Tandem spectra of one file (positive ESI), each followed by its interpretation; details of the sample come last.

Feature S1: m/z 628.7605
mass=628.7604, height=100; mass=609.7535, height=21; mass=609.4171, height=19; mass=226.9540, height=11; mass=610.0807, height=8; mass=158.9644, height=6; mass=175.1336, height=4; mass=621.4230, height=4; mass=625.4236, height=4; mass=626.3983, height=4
Likely inorganic or metal-containing ion. This scan alone may not settle the call. Estimated probability 0.70. Retention 9.4 min.

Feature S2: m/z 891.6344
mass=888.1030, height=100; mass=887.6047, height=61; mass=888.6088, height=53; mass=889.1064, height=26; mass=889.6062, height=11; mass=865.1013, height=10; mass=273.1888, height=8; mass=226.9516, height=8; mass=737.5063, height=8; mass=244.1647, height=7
Formula: undetermined. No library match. Retention 9.4 min.

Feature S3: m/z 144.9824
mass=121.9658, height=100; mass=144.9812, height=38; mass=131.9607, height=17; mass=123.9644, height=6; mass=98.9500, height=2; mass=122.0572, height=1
Likely inorganic or metal-containing ion. Estimated probability 0.80. Retention 9.4 min.

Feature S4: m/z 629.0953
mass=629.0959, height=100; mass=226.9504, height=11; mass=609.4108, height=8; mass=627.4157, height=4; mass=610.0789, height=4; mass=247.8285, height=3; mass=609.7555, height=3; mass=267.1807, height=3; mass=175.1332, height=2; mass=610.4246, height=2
Likely inorganic or metal-containing ion. This scan alone may not settle the call. Estimated probability 0.77. Retention 9.4 min.

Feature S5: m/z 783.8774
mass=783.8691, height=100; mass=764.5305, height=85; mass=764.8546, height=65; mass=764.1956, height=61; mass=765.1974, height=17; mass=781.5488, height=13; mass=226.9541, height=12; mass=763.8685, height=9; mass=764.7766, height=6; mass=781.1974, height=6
Losses from the precursor: HF to 763.8685. Formula: undetermined. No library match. Retention 9.4 min.

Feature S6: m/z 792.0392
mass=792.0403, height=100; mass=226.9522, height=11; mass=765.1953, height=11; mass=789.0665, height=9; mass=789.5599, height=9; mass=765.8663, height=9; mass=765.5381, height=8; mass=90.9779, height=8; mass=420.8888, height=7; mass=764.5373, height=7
Formula: undetermined. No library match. Retention 9.4 min.

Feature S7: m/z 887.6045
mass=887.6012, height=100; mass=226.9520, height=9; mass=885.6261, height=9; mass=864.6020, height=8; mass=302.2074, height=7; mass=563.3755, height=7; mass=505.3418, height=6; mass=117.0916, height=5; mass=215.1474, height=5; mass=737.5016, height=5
Small ions: 117.0916 C6H13O2+. Formula: undetermined. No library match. Retention 9.4 min.

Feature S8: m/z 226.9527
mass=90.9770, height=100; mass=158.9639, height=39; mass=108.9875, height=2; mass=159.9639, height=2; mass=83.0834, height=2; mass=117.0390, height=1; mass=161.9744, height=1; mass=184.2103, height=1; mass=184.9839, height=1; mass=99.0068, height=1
Reads as salt cluster ion (C3HO4F3Na3+). Estimated probability 0.97. Retention 9.4 min.

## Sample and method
Organism or sample type: Homo sapiens
Mass spectrometer: maXis
Preparation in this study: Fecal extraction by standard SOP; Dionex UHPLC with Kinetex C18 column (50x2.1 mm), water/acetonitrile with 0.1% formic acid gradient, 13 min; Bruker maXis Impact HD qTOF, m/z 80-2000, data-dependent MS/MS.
Material: feces
Project: Danone fermentation study
Keywords: fecal, fermentation, fermented foods
Repository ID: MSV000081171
